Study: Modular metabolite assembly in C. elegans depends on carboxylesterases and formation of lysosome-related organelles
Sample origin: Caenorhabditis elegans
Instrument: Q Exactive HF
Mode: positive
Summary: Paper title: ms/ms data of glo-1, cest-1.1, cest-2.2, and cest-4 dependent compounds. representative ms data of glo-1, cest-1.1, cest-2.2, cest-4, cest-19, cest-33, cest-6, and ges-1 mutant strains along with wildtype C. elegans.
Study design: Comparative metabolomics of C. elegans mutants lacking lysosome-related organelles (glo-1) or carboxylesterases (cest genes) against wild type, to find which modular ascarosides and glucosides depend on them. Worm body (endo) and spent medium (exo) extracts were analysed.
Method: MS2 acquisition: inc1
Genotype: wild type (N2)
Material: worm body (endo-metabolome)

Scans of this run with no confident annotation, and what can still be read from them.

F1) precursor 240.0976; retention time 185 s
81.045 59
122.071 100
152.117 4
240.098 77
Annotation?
Ion C10H14N3O4+, likely [M+H]+ of C10H13N3O4; structure open.
Peak formulas, by exact mass: 240.098 precursor; 122.071 C6H8N3+; 81.045 C4H5N2+

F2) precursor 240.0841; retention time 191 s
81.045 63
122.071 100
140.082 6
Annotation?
By mass alone: 122.071 C6H8N3+.

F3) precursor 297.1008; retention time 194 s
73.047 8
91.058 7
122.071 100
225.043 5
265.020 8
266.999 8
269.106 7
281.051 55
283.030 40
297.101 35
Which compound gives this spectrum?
Reads as siloxane background ion.

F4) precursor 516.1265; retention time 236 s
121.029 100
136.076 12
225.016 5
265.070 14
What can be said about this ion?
Formula candidates: C23H27KNO10+ (96% of fragment height).

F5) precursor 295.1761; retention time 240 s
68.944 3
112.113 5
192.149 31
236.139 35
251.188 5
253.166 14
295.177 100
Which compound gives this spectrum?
Ion C14H23N4O3+, likely [M+H]+ of C14H22N4O3; structure open. This scan alone may not settle the call.
Peak formulas, by exact mass: 295.177 precursor; 253.166 C12H21N4O2+; 251.188 C13H23N4O+; 192.149 C11H18N3+; 112.113 C7H14N+

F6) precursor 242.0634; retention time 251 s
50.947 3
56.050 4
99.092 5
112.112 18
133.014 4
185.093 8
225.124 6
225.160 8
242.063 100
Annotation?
By mass alone: 56.050 C3H6N+.

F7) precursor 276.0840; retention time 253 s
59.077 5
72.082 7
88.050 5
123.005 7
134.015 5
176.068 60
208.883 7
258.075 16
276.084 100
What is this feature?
Ion formula probably C12H15NNaO5+.
Structure candidates for C12H15NO5 [M+Na]+, most likely first: 4-(2,5-dimethoxyanilino)-4-oxobutanoic acid, COc1ccc(OC)c(NC(=O)CCC(=O)O)c1 19%; 4-(2,4-dimethoxyanilino)-4-oxobutanoic acid, COc1ccc(NC(=O)CCC(=O)O)c(OC)c1 5%; not listed 76%
Peak formulas, by exact mass: 276.084 precursor; 258.075 C12H13NNaO4+; 176.068 C8H11NNaO2+; 123.005 C4H4NaO3+; 72.082 C4H10N+

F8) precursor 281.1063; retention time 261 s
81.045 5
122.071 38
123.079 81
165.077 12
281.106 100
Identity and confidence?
Ion formula probably C12H17N4O2S+.
Structure candidates for C12H16N4O2S [M+H]+, most likely first: Cc1ncc(Cn2c(C)c(CCO)sc2=O)c(N)n1 44%; not listed 56%
Peak formulas, by exact mass: 281.106 precursor; 165.077 C7H9N4O+; 123.079 C6H9N3+•; 122.071 C6H8N3+; 81.045 C4H5N2+

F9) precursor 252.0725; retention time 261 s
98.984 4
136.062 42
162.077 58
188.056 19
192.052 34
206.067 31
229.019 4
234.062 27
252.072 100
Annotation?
Tentatively 2-(9H-purin-6-ylamino)butanedioic acid, O=C(O)CC(Nc1ncnc2[nH]cnc12)C(=O)O (C9H9N5O4, [M+H]+). Class: Carboxylic acids and derivatives.
Structure candidates for C9H9N5O4 [M+H]+, most likely first: 2-(9H-purin-6-ylamino)butanedioic acid, O=C(O)CC(Nc1ncnc2[nH]cnc12)C(=O)O 70%; not listed 30%
Peak formulas, by exact mass: 252.072 precursor; 234.062 C9H8N5O3+; 192.052 C7H6N5O2+; 162.077 C7H8N5+

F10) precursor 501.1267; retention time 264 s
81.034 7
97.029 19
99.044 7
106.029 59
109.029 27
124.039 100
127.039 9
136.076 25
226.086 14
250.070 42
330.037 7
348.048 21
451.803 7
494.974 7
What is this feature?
By mass alone: 136.076 C8H10NO+, 127.039 C6H7O3+, 124.039 C6H6NO2+, 109.029 C6H5O2+, 99.044 C5H7O2+, 97.029 C5H5O2+, 81.034 C5H5O+. Possible markers: 136.076 (tyrosine immonium). Formula candidates: C25H22N2NaO8+ (83% of fragment height).

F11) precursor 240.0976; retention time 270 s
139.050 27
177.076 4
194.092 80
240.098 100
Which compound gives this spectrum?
Ion C10H14N3O4+, likely [M+H]+ of C10H13N3O4; structure open. Class: Carboxylic acids and derivatives.
Structure candidates for C10H13N3O4 [M+H]+, most likely first: NC(Cn1c2c(c(=O)[nH]c1=O)CCC2)C(=O)O 28%; not listed 72%
Peak formulas, by exact mass: 240.098 precursor; 194.092 C9H12N3O2+; 139.050 C6H7N2O2+

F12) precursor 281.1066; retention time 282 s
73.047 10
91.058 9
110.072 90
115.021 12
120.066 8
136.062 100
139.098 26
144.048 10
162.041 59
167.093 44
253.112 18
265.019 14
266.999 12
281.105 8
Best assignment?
Neutral losses: CO to 253.112. By mass alone: 139.098 C6H11N4+, 110.072 C5H8N3+. Possible markers: 110.072 (histidine immonium).

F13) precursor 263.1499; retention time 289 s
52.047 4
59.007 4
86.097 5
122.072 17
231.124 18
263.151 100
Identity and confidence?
Neutral losses: CH4O to 231.124. By mass alone: 122.072 C6H8N3+. Formula candidates: C13H19N4O2+ (58% of fragment height).

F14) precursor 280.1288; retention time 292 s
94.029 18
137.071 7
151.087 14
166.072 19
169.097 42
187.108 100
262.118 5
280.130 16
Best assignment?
Neutral losses: C5H7NO3 to 151.087. By mass alone: 151.087 C8H11N2O+, 137.071 C7H9N2O+, 94.029 C5H4NO+.

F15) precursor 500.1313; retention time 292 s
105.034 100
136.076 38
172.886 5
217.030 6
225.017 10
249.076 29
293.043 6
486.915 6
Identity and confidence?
By mass alone: 136.076 C8H10NO+. Possible markers: 136.076 (tyrosine immonium). Formula candidates: C21H27NO11P+ (86% of fragment height); C26H23NNaO8+ (86% of fragment height).

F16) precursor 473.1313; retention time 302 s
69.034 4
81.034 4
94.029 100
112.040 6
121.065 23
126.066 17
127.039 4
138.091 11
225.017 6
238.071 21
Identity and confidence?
By mass alone: 126.066 C5H8N3O+, 112.040 C5H6NO2+, 94.029 C5H4NO+.

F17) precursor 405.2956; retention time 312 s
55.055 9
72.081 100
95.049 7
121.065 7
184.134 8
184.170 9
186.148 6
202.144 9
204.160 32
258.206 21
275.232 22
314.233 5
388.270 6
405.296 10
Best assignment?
Ion formula probably C20H41N2O6+.
Peak formulas, by exact mass: 405.296 precursor; 388.270 C20H38NO6+; 314.233 C17H32NO4+; 204.160 C10H22NO3+; 202.144 C10H20NO3+; 184.170 C11H22NO+; 184.134 C10H18NO2+; 121.065 C8H9O+; 95.049 C6H7O+; 72.081 C4H10N+; 55.055 C4H7+

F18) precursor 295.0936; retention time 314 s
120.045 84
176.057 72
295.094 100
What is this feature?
Composition C14H11N6O2+; not identified further. Class: Pteridines and derivatives.
Structure candidates for C14H12N6O3 [M+H-H2O]+, most likely first: Pteroic acid, Nc1nc(O)c2nc(CNc3ccc(C(=O)O)cc3)cnc2n1 30%; not listed 70%
Peak formulas, by exact mass: 295.094 precursor; 176.057 C7H6N5O+; 120.045 C7H6NO+

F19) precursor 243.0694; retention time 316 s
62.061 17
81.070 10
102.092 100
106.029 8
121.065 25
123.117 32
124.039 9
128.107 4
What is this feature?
By mass alone: 123.117 C9H15+, 121.065 C8H9O+, 81.070 C6H9+, 62.061 C2H8NO+.

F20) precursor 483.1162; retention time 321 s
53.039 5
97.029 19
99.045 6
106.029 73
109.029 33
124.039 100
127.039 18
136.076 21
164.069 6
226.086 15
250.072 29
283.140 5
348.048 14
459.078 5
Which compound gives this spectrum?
By mass alone: 136.076 C8H10NO+, 127.039 C6H7O3+, 124.039 C6H6NO2+, 109.029 C6H5O2+, 99.045 C5H7O2+, 97.029 C5H5O2+. Possible markers: 136.076 (tyrosine immonium). Formula candidates: C25H20N2NaO7+ (82% of fragment height).

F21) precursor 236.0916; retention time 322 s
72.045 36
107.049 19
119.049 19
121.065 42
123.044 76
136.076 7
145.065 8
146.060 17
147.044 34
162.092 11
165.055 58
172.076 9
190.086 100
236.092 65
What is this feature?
Ion formula probably C12H14NO4+. Class: Carboxylic acids and derivatives.
Structure candidates for C12H13NO4 [M+H]+, most likely first: O=CC=CNC(Cc1ccc(O)cc1)C(=O)O (in silico) 13%; 3-(4-hydroxyphenyl)-2-(prop-2-enoylamino)propanoic acid, C=CC(=O)NC(Cc1ccc(O)cc1)C(=O)O 7%; not listed 80%
Peak formulas, by exact mass: 236.092 precursor; 190.086 C11H12NO2+; 172.076 C11H10NO+; 165.055 C9H9O3+; 162.092 C10H12NO+; 147.044 C9H7O2+; 146.060 C9H8NO+; 145.065 C10H9O+; 136.076 C8H10NO+; 123.044 C7H7O2+; 121.065 C8H9O+; 119.049 C8H7O+; 107.049 C7H7O+; 72.045 C3H6NO+

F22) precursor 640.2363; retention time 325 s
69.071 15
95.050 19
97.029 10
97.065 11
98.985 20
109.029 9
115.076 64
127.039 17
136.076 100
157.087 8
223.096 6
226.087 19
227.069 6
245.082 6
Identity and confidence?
By mass alone: 157.087 C8H13O3+, 127.039 C6H7O3+, 115.076 C6H11O2+, 109.029 C6H5O2+, 97.065 C6H9O+, 97.029 C5H5O2+, 95.050 C6H7O+, 69.071 C5H9+. Formula candidates: C31H39NNaO12+ (88% of fragment height).

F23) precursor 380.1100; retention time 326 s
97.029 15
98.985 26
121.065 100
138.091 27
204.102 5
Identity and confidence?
Ion C14H23NO9P+, likely [M+H]+ of C14H22NO9P; structure open.
Structure candidates for C14H22NO9P [M+H]+, most likely first: NCCc1ccc(OC2OC(CO)C(O)C(OP(=O)(O)O)C2O)cc1 24%; NCCc1ccc(OC2OC(COP(=O)(O)O)C(O)C(O)C2O)cc1 (in silico) 5%; not listed 71%
Peak formulas, by exact mass: 204.102 C12H14NO2+; 138.091 C8H12NO+; 121.065 C8H9O+; 98.985 H4O4P+; 97.029 C5H5O2+

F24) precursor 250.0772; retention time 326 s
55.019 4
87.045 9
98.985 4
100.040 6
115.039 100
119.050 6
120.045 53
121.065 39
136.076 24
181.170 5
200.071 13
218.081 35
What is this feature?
No annotation.

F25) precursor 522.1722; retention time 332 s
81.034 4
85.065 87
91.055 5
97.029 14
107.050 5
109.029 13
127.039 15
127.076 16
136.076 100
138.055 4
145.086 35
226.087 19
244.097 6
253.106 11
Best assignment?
By mass alone: 127.076 C7H11O2+, 127.039 C6H7O3+, 109.029 C6H5O2+, 107.050 C7H7O+, 97.029 C5H5O2+, 85.065 C5H9O+. Formula candidates: C23H28N3O11+ (85% of fragment height).

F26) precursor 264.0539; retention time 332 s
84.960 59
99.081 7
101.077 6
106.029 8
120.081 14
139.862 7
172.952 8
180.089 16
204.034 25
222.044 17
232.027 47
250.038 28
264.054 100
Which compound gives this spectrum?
Neutral losses: CH4O to 232.027, C2H2O to 222.044, C2H4O2 to 204.034. By mass alone: 120.081 C8H10N+, 99.081 C6H11O+. Possible markers: 120.081 (phenylalanine immonium).

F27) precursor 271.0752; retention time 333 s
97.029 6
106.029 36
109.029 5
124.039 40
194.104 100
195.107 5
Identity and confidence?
By mass alone: 124.039 C6H6NO2+, 109.029 C6H5O2+, 97.029 C5H5O2+.

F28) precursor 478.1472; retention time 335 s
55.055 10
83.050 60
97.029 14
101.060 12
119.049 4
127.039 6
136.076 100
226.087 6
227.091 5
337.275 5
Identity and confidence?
Formula candidates: C24H25NNaO8+ (92% of fragment height); C24H23F3NO6+ (88% of fragment height). If right, neutral C24H25NO8, [M+Na]+. If C24H25NNaO8+: fragments: 227.091 C11H15O5+, 226.087 C14H12NO2+, 136.076 C8H10NO+, 127.039 C6H7O3+, 119.049 C8H7O+, 101.060 C5H9O2+, 97.029 C5H5O2+, 83.050 C5H7O+, 55.055 C4H7+.

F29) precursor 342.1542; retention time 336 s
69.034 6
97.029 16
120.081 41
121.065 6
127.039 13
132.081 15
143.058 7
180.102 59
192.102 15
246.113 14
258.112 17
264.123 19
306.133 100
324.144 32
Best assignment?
Ion C16H24NO7+, likely [M+H]+ of C16H23NO7; structure open. Class: Carboxylic acids and derivatives.
Structure candidates for C16H23NO7 [M+H]+, most likely first: COC(=O)C(Cc1ccccc1)NCC(=O)C(O)C(O)C(O)CO 20%; COC(=O)C(Cc1ccccc1)NCC1(O)OC(CO)C(O)C1O (in silico) 6%; not listed 74%
Peak formulas, by exact mass: 246.113 C14H16NO3+; 192.102 C11H14NO2+; 180.102 C10H14NO2+; 132.081 C9H10N+; 127.039 C6H7O3+; 121.065 C8H9O+; 120.081 C8H10N+; 97.029 C5H5O2+; 69.034 C4H5O+
